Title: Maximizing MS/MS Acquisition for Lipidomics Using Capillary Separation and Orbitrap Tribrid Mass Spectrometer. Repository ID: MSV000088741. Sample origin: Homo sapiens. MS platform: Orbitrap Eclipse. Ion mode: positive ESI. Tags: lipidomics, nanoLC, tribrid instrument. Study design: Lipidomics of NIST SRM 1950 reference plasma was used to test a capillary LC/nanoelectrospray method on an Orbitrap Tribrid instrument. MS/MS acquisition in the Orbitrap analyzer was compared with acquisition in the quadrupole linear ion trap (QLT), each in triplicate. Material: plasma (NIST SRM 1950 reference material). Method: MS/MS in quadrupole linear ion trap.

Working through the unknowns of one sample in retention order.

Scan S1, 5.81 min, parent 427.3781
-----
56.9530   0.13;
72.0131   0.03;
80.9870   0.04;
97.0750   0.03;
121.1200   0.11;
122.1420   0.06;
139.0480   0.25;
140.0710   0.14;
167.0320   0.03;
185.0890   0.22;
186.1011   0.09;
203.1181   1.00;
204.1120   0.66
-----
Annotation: The ion is C26H51O4+. This scan alone may not settle the call. Some main peaks are unassigned, so the spectrum may be mixed.

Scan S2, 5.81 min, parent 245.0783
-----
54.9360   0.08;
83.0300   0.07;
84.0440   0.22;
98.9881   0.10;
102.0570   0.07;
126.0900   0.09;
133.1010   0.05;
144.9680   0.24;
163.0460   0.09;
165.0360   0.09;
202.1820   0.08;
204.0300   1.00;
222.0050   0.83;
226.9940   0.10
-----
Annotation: Unassigned.

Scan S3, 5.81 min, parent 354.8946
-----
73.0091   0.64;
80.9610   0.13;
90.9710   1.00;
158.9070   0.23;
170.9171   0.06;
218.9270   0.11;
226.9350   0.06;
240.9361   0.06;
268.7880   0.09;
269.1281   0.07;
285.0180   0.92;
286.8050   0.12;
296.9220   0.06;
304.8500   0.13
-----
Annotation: Likely inorganic or metal-containing ion. This scan alone may not settle the call. Estimated probability 0.78.

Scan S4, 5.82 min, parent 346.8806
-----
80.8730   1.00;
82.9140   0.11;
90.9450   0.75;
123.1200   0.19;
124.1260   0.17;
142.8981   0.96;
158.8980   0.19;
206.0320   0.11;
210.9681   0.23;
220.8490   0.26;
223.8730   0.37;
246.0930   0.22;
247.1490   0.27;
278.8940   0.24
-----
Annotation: Likely inorganic or metal-containing ion. This scan alone may not settle the call. Estimated probability 0.78.

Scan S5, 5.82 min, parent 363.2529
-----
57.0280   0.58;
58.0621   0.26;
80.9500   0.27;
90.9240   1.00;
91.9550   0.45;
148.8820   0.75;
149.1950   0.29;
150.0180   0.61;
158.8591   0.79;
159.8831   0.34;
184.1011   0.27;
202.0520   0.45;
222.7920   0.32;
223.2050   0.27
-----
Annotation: Tentative composition C22H35O4+. Some main peaks are unassigned, so the spectrum may be mixed.

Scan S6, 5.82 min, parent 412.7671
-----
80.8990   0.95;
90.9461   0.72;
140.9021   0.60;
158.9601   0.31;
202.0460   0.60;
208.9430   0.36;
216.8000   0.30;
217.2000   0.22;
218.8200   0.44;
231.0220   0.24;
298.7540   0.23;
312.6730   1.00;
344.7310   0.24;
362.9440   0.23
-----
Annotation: Likely inorganic or metal-containing ion. Estimated probability 0.65.

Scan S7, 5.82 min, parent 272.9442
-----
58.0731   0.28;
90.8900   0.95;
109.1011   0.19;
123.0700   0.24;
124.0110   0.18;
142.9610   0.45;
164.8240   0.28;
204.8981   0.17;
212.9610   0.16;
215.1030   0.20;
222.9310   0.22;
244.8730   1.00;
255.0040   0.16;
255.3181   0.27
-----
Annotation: Unassigned.

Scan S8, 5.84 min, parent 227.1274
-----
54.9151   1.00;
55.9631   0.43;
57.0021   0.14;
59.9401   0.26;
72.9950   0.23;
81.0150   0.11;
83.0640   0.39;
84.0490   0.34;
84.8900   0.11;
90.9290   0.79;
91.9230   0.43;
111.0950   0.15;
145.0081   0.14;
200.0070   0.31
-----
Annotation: The ion is C12H19O4+. This scan alone may not settle the call. Some main peaks are unassigned, so the spectrum may be mixed.

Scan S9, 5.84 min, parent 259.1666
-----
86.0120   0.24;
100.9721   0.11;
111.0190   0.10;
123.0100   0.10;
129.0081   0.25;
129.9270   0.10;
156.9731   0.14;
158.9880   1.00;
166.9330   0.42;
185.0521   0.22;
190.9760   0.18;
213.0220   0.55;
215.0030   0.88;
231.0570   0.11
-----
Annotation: Unknown.

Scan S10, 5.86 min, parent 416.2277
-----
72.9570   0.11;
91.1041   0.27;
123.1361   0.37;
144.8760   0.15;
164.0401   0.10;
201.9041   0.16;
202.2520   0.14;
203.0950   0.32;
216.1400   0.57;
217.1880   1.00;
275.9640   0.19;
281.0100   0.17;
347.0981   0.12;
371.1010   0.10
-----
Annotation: Tentative composition C20H34NO8+. This scan alone may not settle the call. Some main peaks are unassigned, so the spectrum may be mixed.

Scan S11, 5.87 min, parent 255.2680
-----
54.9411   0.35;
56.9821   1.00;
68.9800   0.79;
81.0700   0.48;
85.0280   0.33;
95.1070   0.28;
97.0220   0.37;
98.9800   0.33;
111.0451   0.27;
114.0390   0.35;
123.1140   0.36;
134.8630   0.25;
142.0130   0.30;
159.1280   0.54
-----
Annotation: No confident match or formula.

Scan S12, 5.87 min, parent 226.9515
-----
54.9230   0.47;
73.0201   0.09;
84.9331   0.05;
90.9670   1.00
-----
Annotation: Likely inorganic or metal-containing ion. Estimated probability 0.65.

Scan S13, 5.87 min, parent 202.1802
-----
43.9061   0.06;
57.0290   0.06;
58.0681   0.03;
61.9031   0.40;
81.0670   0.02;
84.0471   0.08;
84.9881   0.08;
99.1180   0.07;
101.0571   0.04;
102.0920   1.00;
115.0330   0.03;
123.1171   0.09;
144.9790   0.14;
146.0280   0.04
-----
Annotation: Main product ions: 123.1171 C9H15+, 102.0920 C5H12NO+. Ion C11H24NO2+, likely [M+H]+ of C11H23NO2; structure open. Estimated probability 0.85.
Ranked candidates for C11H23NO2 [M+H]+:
4-Hydroxy-1-(2-hydroxyethyl)-2,2,6,6-tetramethylpiperidine, CC1(C)CC(O)CC(C)(C)N1CCO: 0.41
not listed: 0.59

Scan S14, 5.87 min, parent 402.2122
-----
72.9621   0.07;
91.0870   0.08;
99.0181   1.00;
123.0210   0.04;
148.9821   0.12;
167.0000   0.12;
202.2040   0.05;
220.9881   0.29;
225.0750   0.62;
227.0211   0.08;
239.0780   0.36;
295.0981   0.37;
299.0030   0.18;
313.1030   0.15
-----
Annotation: Likely siloxane background ion. This scan alone may not settle the call. Estimated probability 0.93.

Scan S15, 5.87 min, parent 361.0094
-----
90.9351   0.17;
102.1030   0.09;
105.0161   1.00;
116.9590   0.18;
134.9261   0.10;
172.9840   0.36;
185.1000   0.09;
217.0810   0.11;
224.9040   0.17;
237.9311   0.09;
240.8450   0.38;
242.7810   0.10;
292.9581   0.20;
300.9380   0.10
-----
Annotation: Likely inorganic or metal-containing ion. This scan alone may not settle the call. Estimated probability 0.78.

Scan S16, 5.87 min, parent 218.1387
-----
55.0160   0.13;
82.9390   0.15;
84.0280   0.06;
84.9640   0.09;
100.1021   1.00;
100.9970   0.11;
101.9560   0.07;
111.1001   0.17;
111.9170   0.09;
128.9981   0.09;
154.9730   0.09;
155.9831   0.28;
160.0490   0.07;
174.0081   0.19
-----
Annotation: Tentative composition C10H20NO4+. Some main peaks are unassigned, so the spectrum may be mixed.

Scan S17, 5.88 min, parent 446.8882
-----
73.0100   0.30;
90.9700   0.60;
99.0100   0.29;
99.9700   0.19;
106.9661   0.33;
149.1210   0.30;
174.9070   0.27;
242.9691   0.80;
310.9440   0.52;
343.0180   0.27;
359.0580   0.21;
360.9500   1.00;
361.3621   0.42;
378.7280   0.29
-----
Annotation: Likely inorganic or metal-containing ion. Estimated probability 0.65.

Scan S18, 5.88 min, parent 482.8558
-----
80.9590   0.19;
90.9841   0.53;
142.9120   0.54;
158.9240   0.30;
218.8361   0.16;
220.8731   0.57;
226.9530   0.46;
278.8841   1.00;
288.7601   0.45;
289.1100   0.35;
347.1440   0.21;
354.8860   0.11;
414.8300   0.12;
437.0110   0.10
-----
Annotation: Likely inorganic or metal-containing ion. Estimated probability 0.65.

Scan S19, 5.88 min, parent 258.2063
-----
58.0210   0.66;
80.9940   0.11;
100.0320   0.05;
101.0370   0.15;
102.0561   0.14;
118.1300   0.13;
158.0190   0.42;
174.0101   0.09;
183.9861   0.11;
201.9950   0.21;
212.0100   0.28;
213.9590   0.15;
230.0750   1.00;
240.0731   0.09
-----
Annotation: Tentative composition C14H28NO3+. Some main peaks are unassigned, so the spectrum may be mixed.

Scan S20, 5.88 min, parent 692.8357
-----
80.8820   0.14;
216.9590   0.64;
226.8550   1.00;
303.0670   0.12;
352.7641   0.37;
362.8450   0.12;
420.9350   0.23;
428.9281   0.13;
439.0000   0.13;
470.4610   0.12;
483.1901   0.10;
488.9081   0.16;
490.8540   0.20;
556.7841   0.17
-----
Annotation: Likely inorganic or metal-containing ion. Estimated probability 0.65.

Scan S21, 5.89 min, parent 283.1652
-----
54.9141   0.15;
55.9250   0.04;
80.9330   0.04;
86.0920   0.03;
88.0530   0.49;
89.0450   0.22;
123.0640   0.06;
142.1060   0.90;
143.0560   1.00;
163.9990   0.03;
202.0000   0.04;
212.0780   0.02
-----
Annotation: Tentative composition C14H23N2O4+. This scan alone may not settle the call. Some main peaks are unassigned, so the spectrum may be mixed.

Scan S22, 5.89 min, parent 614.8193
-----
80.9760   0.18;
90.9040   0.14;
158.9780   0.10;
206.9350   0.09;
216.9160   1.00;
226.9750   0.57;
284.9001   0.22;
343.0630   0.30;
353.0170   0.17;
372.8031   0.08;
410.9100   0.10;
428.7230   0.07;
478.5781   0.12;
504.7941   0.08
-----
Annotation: Likely inorganic or metal-containing ion. Estimated probability 0.65.

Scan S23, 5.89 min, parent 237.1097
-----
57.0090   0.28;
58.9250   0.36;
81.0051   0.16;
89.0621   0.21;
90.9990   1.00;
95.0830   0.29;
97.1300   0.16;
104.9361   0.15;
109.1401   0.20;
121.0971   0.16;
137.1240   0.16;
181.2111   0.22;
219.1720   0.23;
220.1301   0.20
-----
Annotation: No confident match or formula.

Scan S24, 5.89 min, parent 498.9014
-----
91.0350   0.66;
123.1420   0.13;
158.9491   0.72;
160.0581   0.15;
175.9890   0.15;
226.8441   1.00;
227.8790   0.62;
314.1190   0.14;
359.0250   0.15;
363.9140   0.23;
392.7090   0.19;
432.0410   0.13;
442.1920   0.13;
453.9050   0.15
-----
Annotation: Reads as salt cluster ion (C7H3O10F6Na6+). This scan alone may not settle the call. Estimated probability 0.94.

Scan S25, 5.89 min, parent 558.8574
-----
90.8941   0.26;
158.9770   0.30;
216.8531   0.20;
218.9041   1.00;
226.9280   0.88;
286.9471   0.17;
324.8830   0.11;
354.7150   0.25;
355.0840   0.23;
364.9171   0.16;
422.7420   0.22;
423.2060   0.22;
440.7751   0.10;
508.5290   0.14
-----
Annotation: Likely inorganic or metal-containing ion. Estimated probability 0.65.

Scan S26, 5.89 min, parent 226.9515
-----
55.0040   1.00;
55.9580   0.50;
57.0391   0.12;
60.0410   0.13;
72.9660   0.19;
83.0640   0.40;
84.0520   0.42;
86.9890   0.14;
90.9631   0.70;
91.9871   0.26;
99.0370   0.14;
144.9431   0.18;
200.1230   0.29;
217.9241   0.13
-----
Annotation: Not annotated.

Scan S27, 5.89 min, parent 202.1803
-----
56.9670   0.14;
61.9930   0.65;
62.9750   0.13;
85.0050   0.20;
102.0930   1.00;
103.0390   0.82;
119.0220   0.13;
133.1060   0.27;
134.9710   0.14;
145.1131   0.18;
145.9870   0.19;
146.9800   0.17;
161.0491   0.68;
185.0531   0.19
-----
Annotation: Tentative composition C11H24NO2+. Some main peaks are unassigned, so the spectrum may be mixed.

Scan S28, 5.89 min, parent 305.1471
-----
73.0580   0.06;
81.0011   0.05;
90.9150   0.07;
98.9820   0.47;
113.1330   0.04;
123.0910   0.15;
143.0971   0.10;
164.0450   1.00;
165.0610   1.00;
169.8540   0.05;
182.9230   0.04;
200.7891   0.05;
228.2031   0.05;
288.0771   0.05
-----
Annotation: The ion is C14H22N2NaO4+. This scan alone may not settle the call. Some main peaks are unassigned, so the spectrum may be mixed.

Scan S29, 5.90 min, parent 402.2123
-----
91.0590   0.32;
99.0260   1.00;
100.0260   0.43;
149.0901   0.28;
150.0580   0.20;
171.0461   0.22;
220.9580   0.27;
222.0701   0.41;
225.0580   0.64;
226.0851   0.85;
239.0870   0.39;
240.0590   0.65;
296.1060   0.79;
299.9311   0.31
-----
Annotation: Likely siloxane background ion. This scan alone may not settle the call. Estimated probability 0.93.
